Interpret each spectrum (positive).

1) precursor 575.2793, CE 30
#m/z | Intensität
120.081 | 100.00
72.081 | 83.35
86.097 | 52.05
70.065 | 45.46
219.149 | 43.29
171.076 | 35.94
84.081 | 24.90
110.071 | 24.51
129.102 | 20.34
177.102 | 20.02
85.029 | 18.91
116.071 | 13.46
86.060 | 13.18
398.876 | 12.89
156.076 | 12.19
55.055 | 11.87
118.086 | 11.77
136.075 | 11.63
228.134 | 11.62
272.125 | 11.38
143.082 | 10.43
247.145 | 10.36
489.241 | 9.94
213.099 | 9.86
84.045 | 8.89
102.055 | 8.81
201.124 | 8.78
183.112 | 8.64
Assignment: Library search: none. No formula scored well. Fragments with one fitting formula: 171.076 C7H11N2O3+, 156.076 C6H10N3O2+, 143.082 C6H11N2O2+, 136.075 C8H10NO+, 129.102 C6H13N2O+, 120.081 C8H10N+, 116.071 C5H10NO2+, 110.071 C5H8N3+, 102.055 C4H8NO2+, 86.097 C5H12N+, 86.060 C4H8NO+, 85.029 C4H5O2+, 84.081 C5H10N+, 84.045 C4H6NO+, 72.081 C4H10N+, 70.065 C4H8N+, 55.055 C4H7+. Possible markers: 120.081 (phenylalanine immonium), 110.071 (histidine immonium), 86.097 (leucine or isoleucine immonium). It comes off at 423 s.

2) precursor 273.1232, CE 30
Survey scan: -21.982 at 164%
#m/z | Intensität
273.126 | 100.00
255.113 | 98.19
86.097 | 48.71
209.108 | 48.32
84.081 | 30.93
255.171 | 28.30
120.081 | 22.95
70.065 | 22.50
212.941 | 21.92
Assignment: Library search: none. No formula scored well. Precursor loses H2O to 255.113, CH2O2 + H2O to 209.108. Fragments with one fitting formula: 120.081 C8H10N+, 86.097 C5H12N+, 84.081 C5H10N+, 70.065 C4H8N+. Possible markers: 120.081 (phenylalanine immonium), 86.097 (leucine or isoleucine immonium), 84.081 (lysine or pipecolate immonium). It comes off at 431 s.

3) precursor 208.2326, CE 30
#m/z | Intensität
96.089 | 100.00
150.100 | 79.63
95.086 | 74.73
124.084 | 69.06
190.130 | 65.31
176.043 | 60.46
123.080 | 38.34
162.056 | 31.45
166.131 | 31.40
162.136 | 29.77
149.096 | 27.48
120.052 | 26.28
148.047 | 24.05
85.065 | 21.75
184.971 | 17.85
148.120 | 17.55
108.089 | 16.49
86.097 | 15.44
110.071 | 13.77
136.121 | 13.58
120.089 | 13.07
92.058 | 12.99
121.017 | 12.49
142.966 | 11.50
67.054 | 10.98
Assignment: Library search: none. No formula scored well. It comes off at 431 s.

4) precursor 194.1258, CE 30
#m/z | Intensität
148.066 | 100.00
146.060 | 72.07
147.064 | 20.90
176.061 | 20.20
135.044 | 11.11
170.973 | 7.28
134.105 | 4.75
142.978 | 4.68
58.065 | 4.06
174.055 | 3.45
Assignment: Ion formula probably C12H17O2+. The selected precursor is its M+1 isotope peak. It comes off at 433 s.

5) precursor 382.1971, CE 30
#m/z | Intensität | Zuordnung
223.108 | 100.00 | C11H15N2O3+ loss of C7H13NO3
86.097 | 81.15 | C5H12N+
382.199 | 61.38 | C18H28N3O6+ (precursor)
110.071 | 54.88 | C5H8N3+
70.065 | 53.71 | C4H8N+
136.076 | 44.48 | C8H10NO+
84.081 | 40.55 | C5H10N+
251.103 | 36.89 | C12H15N2O4+ loss of C6H13NO2
72.081 | 34.25 | C4H10N+
134.097 | 34.08 | C9H12N+
137.060 | 34.06 | C8H9O2+
251.151 | 33.28 | 
116.071 | 32.86 | C5H10NO2+
161.060 | 31.37 | C10H9O2+
162.068 | 30.52 | C10H10O2+•
269.161 | 27.59 | 
329.101 | 24.18 | 
74.060 | 23.67 | C3H8NO+
178.086 | 20.43 | C10H12NO2+
60.045 | 20.24 | C2H6NO+
129.102 | 17.29 | C6H13N2O+
209.853 | 17.20 | 
297.076 | 17.15 | 
120.080 | 15.95 | C8H10N+
299.094 | 15.73 | 
239.104 | 15.53 | C11H15N2O4+ loss of C7H13NO2
87.056 | 12.34 | C3H7N2O+
160.076 | 11.20 | C10H10NO+
Assignment: Tentatively Leu-Ser-Tyr, CC(C)CC(N)C(=O)NC(CO)C(=O)NC(Cc1ccc(O)cc1)C(=O)O or a related isomer (C18H27N3O6, [M+H]+). The spectrum may be mixed. It comes off at 422 s.

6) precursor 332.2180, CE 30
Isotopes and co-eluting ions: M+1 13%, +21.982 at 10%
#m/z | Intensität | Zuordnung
201.123 | 100.00 | C9H17N2O3+ loss of C6H13NO2
72.081 | 91.70 | C4H10N+
233.150 | 57.13 | C10H21N2O4+ loss of C5H9NO
173.129 | 51.95 | C8H17N2O2+ loss of C7H13NO3
74.060 | 34.40 | C3H8NO+
86.097 | 28.93 | C5H12N+
128.107 | 27.76 | C7H14NO+
70.029 | 23.46 | C3H4NO+
132.102 | 18.16 | C6H14NO2+
314.208 | 12.55 | C15H28N3O4+ loss of H2O
84.081 | 11.78 | C5H10N+
70.065 | 8.27 | C4H8N+
217.098 | 8.11 | 
120.081 | 7.81 | C8H10N+
208.939 | 7.80 | 
187.144 | 7.19 | C9H19N2O2+ loss of C6H11NO3
314.114 | 5.97 | 
215.140 | 5.90 | 
201.144 | 5.89 | 
183.113 | 5.44 | C9H15N2O2+ loss of C6H15NO3
243.133 | 5.14 | C11H19N2O4+ loss of C4H11NO
129.102 | 5.10 | C6H13N2O+
84.045 | 4.34 | C4H6NO+
172.076 | 4.33 | C11H10NO+ loss of C4H20N2O4
111.091 | 3.96 | 
56.050 | 3.82 | 
132.081 | 3.62 | 
138.092 | 3.60 | 
Assignment: C15H30N3O5+; most likely C15H29N3O5 as [M+H]+. No structure assigned. Class: Polypeptides. It comes off at 427 s.
Structure candidates for C15H29N3O5 [M+H]+, most likely first: Val-Thr-Leu, CC(C)CC(NC(=O)C(NC(=O)C(N)C(C)C)C(C)O)C(=O)O: 16%; Val-Thr-Ile, CCC(C)C(NC(=O)C(NC(=O)C(N)C(C)C)C(C)O)C(=O)O: 6%; something else: 78%

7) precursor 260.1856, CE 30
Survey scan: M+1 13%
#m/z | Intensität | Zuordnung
74.060 | 100.00 | C3H8NO+ loss of C10H18O3
260.185 | 33.74 | C13H26NO4+ (precursor)
56.050 | 7.20 | C3H6N+
84.081 | 4.67 | C5H10N+ loss of C8H16O4
189.092 | 4.13 | 
Assignment: Ion formula probably C13H26NO4+. It comes off at 426 s.

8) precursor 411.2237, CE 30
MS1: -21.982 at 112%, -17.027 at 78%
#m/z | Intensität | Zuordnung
70.065 | 100.00 | C4H8N+
86.097 | 64.60 | C5H12N+
84.081 | 33.94 | C5H10N+
266.150 | 32.54 | C13H20N3O3+ loss of C6H11NO3
72.081 | 29.00 | C4H10N+
141.102 | 23.18 | C7H13N2O+
110.071 | 20.43 | C5H8N3+
169.097 | 20.39 | C8H13N2O2+
116.070 | 17.00 | C5H10NO2+
120.081 | 15.58 | C8H10N+
84.045 | 14.79 | C4H6NO+
129.102 | 12.82 | C6H13N2O+
294.146 | 12.00 | C14H20N3O4+ loss of C5H11NO2
197.091 | 11.55 | C9H13N2O3+
401.734 | 10.89 | 
143.118 | 10.13 | C7H15N2O+
124.087 | 10.00 | C6H10N3+
104.054 | 8.75 | 
74.060 | 8.65 | C3H8NO+
136.076 | 8.50 | C8H10NO+
60.045 | 8.36 | C2H6NO+
173.126 | 8.06 | 
59.992 | 6.46 | 
Assignment: Ion formula probably C19H31N4O6+. It comes off at 422 s.

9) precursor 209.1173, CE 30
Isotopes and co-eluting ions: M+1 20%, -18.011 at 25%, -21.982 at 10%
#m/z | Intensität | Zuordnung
131.086 | 100.00 | C10H11+ loss of C2H6O3
209.117 | 79.25 | C12H17O3+ (precursor)
149.096 | 74.71 | C10H13O+ loss of C2H4O2
191.107 | 53.03 | C12H15O2+ loss of H2O
145.101 | 36.84 | C11H13+ loss of CH2O2 + H2O
107.086 | 29.64 | C8H11+ loss of C4H6O3
163.112 | 26.17 | C11H15O+ loss of CH2O2
121.065 | 21.37 | C8H9O+ loss of C4H8O2
71.049 | 18.09 | C4H7O+ loss of C8H10O2
121.101 | 17.79 | C9H13+ loss of C3H4O3
167.143 | 17.13 | 
79.054 | 13.90 | C6H7+ loss of C6H10O3
93.070 | 12.60 | C7H9+ loss of C5H8O3
153.055 | 12.57 | C8H9O3+ loss of C4H8
55.055 | 11.71 | C4H7+ loss of C8H10O3
69.070 | 10.96 | C5H9+ loss of C7H8O3
105.070 | 10.91 | C8H9+ loss of C4H8O3
95.049 | 10.72 | C6H7O+ loss of C6H10O2
83.050 | 8.61 | C5H7O+ loss of C7H10O2
151.112 | 8.29 | C10H15O+ loss of C2H2O2
167.978 | 8.23 | 
125.059 | 7.53 | C7H9O2+ loss of C5H8O
91.055 | 7.26 | C7H7+ loss of C5H10O3
83.086 | 7.08 | C6H11+ loss of C6H6O3
185.989 | 7.02 | 
135.080 | 5.99 | C9H11O+ loss of C3H6O2
147.116 | 5.58 | C11H15+ loss of CH2O3
147.081 | 5.56 | C10H11O+ loss of C2H6O2
Assignment: Tentatively 12-hydroxyjasmonic acid, O=C(O)CC1CCC(=O)C1CC=CCCO or a related isomer (C12H18O4, [M+H-H2O]+). It comes off at 423 s.
Structure candidates for C12H18O4 [M+H-H2O]+, most likely first: 12-hydroxyjasmonic acid, O=C(O)CC1CCC(=O)C1CC=CCCO: 11%; 4'-hydroxyjasmonic acid, CC(O)C=CCC1C(=O)CCC1CC(=O)O: 6%; something else: 83%

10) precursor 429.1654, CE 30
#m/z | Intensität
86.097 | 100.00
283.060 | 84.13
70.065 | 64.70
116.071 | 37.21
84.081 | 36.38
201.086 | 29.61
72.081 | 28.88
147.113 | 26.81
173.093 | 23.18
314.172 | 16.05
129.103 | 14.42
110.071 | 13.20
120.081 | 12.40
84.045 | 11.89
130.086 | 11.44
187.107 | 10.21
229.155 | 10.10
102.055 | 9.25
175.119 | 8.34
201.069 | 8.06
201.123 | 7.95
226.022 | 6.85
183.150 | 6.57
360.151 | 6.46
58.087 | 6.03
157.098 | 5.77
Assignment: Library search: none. No formula scored well. Fragments with one fitting formula: 173.093 C7H13N2O3+, 157.098 C7H13N2O2+, 147.113 C6H15N2O2+, 130.086 C6H12NO2+, 129.103 C6H13N2O+, 120.081 C8H10N+, 116.071 C5H10NO2+, 110.071 C5H8N3+, 102.055 C4H8NO2+, 86.097 C5H12N+, 84.081 C5H10N+, 84.045 C4H6NO+, 72.081 C4H10N+, 70.065 C4H8N+. Possible markers: 86.097 (leucine or isoleucine immonium), 84.081 (lysine or pipecolate immonium), 70.065 (proline immonium). The spectrum may be mixed. It comes off at 427 s.

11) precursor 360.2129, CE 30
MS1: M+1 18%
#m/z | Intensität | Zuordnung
229.118 | 100.00 | C10H17N2O4+ loss of C6H13NO2
72.081 | 79.93 | C4H10N+
201.124 | 58.98 | C9H17N2O3+ loss of C7H13NO3
86.097 | 42.29 | C5H12N+
243.134 | 22.07 | C11H19N2O4+ loss of C5H11NO2
70.065 | 18.25 | C4H8N+
102.055 | 15.31 | C4H8NO2+
132.102 | 14.51 | C6H14NO2+
197.129 | 13.82 | C10H17N2O2+ loss of C6H13NO4
247.128 | 8.69 | C10H19N2O5+ loss of C6H11NO
261.145 | 8.13 | C11H21N2O5+ loss of C5H9NO
183.113 | 6.84 | C9H15N2O2+ loss of C7H15NO4
217.134 | 5.33 | C13H17N2O+ loss of C3H13NO5
116.071 | 5.31 | C5H10NO2+
245.128 | 5.11 | C14H17N2O2+ loss of C2H13NO4
120.081 | 4.83 | C8H10N+
84.045 | 4.16 | C4H6NO+
129.102 | 3.83 | 
55.054 | 3.74 | 
84.081 | 3.41 | 
263.139 | 3.21 | 
156.102 | 3.01 | 
Assignment: C16H30N3O6+; most likely C16H29N3O6 as [M+H]+. No structure assigned. It comes off at 431 s.
Structure candidates for C16H29N3O6 [M+H]+, most likely first: Val-Glu-Ile, CCC(C)C(NC(=O)C(CCC(=O)O)NC(=O)C(N)C(C)C)C(=O)O: 7%; Glu-Val-Ile, CCC(C)C(NC(=O)C(NC(=O)C(N)CCC(=O)O)C(C)C)C(=O)O: 3%; something else: 90%

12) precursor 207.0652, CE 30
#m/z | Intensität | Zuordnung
175.039 | 100.00 | C10H7O3+ loss of CH4O
207.065 | 68.65 | C11H11O4+ (precursor)
95.086 | 57.71 | 
119.049 | 49.93 | C8H7O+ loss of C3H4O3
147.044 | 49.93 | C9H7O2+ coumaroyl acylium
149.096 | 38.53 | 
123.081 | 37.35 | C8H11O+ loss of C3O3
189.128 | 22.11 | 
161.133 | 18.19 | 
91.055 | 17.13 | C7H7+ benzyl/tropylium
107.086 | 10.94 | C8H11+ loss of C3O4
119.086 | 10.89 | C9H11+ loss of C2O4
165.127 | 10.76 | 
147.117 | 9.94 | 
121.101 | 8.30 | 
85.065 | 7.58 | 
192.042 | 6.97 | 
157.040 | 6.83 | 
113.060 | 6.33 | 
135.117 | 6.10 | 
67.054 | 5.91 | C5H7+ loss of C6H4O4
179.071 | 4.93 | C10H11O3+ loss of CO
93.070 | 4.34 | C7H9+ loss of C4H2O4
137.096 | 4.24 | 
147.080 | 3.89 | 
151.148 | 3.78 | 
161.096 | 3.29 | 
83.050 | 3.15 | 
Assignment: [M+H-H2O]+ of C11H12O5, probably Sinapic acid, COc1cc(C=CC(=O)O)cc(OC)c1O. Class: Cinnamic acids and derivatives. The spectrum may be mixed. It comes off at 433 s.
Structure candidates for C11H12O5 [M+H-H2O]+, most likely first: Sinapic acid, COc1cc(C=CC(=O)O)cc(OC)c1O: 79%; something else: 21%

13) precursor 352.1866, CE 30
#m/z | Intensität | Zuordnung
207.113 | 100.00 | C11H15N2O2+ loss of C6H11NO3
235.108 | 40.87 | C12H15N2O3+ loss of C5H11NO2
86.097 | 38.31 | C5H12N+
120.081 | 36.30 | C8H10N+
72.081 | 12.76 | C4H10N+
162.092 | 12.30 | C10H12NO+ loss of C7H14N2O4
136.076 | 9.77 | C8H10NO+
87.056 | 9.25 | C3H7N2O+
70.065 | 8.97 | C4H8N+
352.185 | 8.62 | C17H26N3O5+ (precursor)
84.081 | 8.48 | C5H10N+
129.102 | 7.48 | C6H13N2O+
60.045 | 6.29 | C2H6NO+
265.154 | 5.45 | C14H21N2O3+ loss of C3H5NO2
118.086 | 4.94 | C5H12NO2+
193.096 | 4.22 | 
143.118 | 4.06 | C7H15N2O+
144.081 | 3.94 | 
175.119 | 3.53 | 
Assignment: [M+H]+ of C17H25N3O5; probably Ser-Phe-Val, CC(C)C(NC(=O)C(Cc1ccccc1)NC(=O)C(N)CO)C(=O)O or a near isomer. Class: Carboxylic acids and derivatives. The spectrum may be mixed. It comes off at 422 s.
Structure candidates for C17H25N3O5 [M+H]+, most likely first: Ser-Phe-Val, CC(C)C(NC(=O)C(Cc1ccccc1)NC(=O)C(N)CO)C(=O)O: 73%; Phe-Ser-Val, CC(C)C(NC(=O)C(CO)NC(=O)C(N)Cc1ccccc1)C(=O)O: 3%; something else: 24%

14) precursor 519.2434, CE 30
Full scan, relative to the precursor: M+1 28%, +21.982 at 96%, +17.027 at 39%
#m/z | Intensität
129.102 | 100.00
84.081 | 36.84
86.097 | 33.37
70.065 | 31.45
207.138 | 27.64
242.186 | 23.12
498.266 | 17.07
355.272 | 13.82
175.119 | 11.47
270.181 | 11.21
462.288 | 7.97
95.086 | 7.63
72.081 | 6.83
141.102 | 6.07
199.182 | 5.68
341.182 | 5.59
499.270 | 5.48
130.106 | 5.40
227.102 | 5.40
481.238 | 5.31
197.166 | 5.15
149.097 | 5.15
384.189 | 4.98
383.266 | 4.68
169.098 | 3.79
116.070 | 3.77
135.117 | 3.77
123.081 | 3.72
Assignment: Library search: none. No formula scored well. Fragments with one fitting formula: 149.097 C10H13O+, 141.102 C7H13N2O+, 129.102 C6H13N2O+, 95.086 C7H11+, 86.097 C5H12N+, 84.081 C5H10N+, 72.081 C4H10N+, 70.065 C4H8N+. Possible markers: 86.097 (leucine or isoleucine immonium), 84.081 (lysine or pipecolate immonium), 70.065 (proline immonium). It comes off at 433 s.

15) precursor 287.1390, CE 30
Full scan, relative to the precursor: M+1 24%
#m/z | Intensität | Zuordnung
140.071 | 100.00 | C7H10NO2+ loss of C9H9NO
148.076 | 81.74 | C9H10NO+ loss of C7H9NO2
122.060 | 35.11 | C7H8NO+ loss of C9H11NO2
287.139 | 28.78 | C16H19N2O3+ (precursor)
220.006 | 24.27 | 
116.070 | 15.66 | C5H10NO2+ loss of C11H9NO
243.021 | 11.26 | 
263.996 | 6.03 | 
86.097 | 5.84 | C5H12N+
69.070 | 5.52 | C5H9+
94.065 | 4.79 | C6H8N+ loss of C10H11NO3
70.065 | 4.26 | C4H8N+
120.081 | 4.13 | C8H10N+ loss of C8H9NO3
192.011 | 3.91 | 
201.996 | 3.72 | 
144.103 | 3.63 | 
209.922 | 3.44 | 
156.077 | 3.18 | 
Assignment: C16H19N2O3+; most likely C16H18N2O3 as [M+H]+. No structure assigned. It comes off at 432 s.

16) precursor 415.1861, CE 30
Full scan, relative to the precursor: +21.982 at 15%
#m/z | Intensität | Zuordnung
86.097 | 100.00 | C5H12N+
415.188 | 68.12 | C22H27N2O6+ (precursor)
72.081 | 57.13 | C4H10N+
70.065 | 54.64 | C4H8N+
116.071 | 29.98 | C5H10NO2+
84.081 | 26.90 | C5H10N+
397.175 | 22.78 | C22H25N2O5+ loss of H2O
129.102 | 20.65 | C6H13N2O+
185.164 | 13.33 | C10H21N2O+
300.155 | 12.90 | 
187.071 | 10.31 | C7H11N2O4+
110.071 | 10.31 | 
84.045 | 9.19 | C4H6NO+
215.139 | 9.04 | C10H19N2O3+
308.678 | 8.75 | 
136.076 | 7.67 | C8H10NO+
175.120 | 6.45 | 
102.055 | 6.31 | C4H8NO2+
255.064 | 6.11 | 
187.144 | 5.88 | C9H19N2O2+
213.159 | 5.77 | C11H21N2O2+
120.081 | 5.75 | C8H10N+
326.099 | 5.48 | 
243.065 | 5.32 | C14H11O4+ loss of C8H16N2O2
272.162 | 5.26 | 
201.125 | 5.26 | 
130.086 | 5.19 | C6H12NO2+
159.077 | 5.10 | C6H11N2O3+
Assignment: C22H27N2O6+; most likely C22H26N2O6 as [M+H]+. No structure assigned. It comes off at 426 s.
Structure candidates for C22H26N2O6 [M+H]+, most likely first: CC(=O)c1c(O)c(C)c(O)c2c1OC1=CC(=O)C(=C(C)NCCCCN)C(=O)C12C: 48%; something else: 52%

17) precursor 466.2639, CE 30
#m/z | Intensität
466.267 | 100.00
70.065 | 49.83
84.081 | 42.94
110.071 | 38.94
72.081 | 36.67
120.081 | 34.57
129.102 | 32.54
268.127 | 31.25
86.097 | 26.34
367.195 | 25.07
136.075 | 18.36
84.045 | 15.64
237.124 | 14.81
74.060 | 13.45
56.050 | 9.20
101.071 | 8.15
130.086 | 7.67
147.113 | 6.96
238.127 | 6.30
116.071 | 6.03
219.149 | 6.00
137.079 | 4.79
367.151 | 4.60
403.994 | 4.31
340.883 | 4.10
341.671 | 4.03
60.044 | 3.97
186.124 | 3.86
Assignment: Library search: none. No formula scored well. Fragments with one fitting formula: 147.113 C6H15N2O2+, 136.075 C8H10NO+, 130.086 C6H12NO2+, 129.102 C6H13N2O+, 120.081 C8H10N+, 116.071 C5H10NO2+, 110.071 C5H8N3+, 101.071 C4H9N2O+, 86.097 C5H12N+, 84.081 C5H10N+, 84.045 C4H6NO+, 74.060 C3H8NO+, 72.081 C4H10N+, 70.065 C4H8N+, 60.044 C2H6NO+, 56.050 C3H6N+. Possible markers: 136.075 (tyrosine immonium), 120.081 (phenylalanine immonium), 110.071 (histidine immonium). The spectrum may be mixed. It comes off at 429 s.

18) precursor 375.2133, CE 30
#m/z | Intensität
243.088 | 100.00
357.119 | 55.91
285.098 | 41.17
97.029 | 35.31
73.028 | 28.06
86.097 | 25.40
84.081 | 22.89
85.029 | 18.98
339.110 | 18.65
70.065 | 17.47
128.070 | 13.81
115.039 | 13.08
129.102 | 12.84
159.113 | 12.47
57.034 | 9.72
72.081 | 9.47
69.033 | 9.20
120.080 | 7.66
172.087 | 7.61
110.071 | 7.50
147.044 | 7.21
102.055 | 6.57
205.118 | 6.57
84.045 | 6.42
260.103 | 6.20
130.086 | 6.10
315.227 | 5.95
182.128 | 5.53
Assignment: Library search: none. No formula scored well. Fragments with one fitting formula: 172.087 C10H10N3+, 159.113 C7H15N2O2+, 130.086 C6H12NO2+, 129.102 C6H13N2O+, 128.070 C6H10NO2+, 120.080 C8H10N+, 115.039 C5H7O3+, 110.071 C5H8N3+, 102.055 C4H8NO2+, 97.029 C5H5O2+, 86.097 C5H12N+, 85.029 C4H5O2+, 84.081 C5H10N+, 84.045 C4H6NO+, 73.028 C3H5O2+, 72.081 C4H10N+, 70.065 C4H8N+, 69.033 C4H5O+, 57.034 C3H5O+. Possible markers: 86.097 (leucine or isoleucine immonium), 84.081 (lysine or pipecolate immonium), 70.065 (proline immonium). The spectrum may be mixed. It comes off at 424 s.

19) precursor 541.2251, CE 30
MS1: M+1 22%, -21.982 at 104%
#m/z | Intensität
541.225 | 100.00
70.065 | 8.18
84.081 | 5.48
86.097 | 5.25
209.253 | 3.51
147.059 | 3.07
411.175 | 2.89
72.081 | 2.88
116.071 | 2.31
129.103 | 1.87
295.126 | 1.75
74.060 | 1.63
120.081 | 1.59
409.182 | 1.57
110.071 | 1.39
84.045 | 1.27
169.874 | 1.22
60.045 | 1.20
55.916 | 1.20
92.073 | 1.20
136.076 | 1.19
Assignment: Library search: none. No formula scored well. Precursor loses C5H8O4 to 409.182. Fragments with one fitting formula: 136.076 C8H10NO+, 129.103 C6H13N2O+, 120.081 C8H10N+, 116.071 C5H10NO2+, 86.097 C5H12N+, 84.081 C5H10N+, 84.045 C4H6NO+, 74.060 C3H8NO+, 72.081 C4H10N+, 70.065 C4H8N+, 60.045 C2H6NO+. Possible markers: 120.081 (phenylalanine immonium), 86.097 (leucine or isoleucine immonium), 84.081 (lysine or pipecolate immonium). It comes off at 433 s.

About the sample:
Mass spectrometer: Thermo Q Exactive Orbitrap
Sample: run type: pooled QC; material: Feces; chromatography: Reversed phase; Thermo Hypersil GOLD aQ (100 x 2.1mm,1.9um)
Dataset: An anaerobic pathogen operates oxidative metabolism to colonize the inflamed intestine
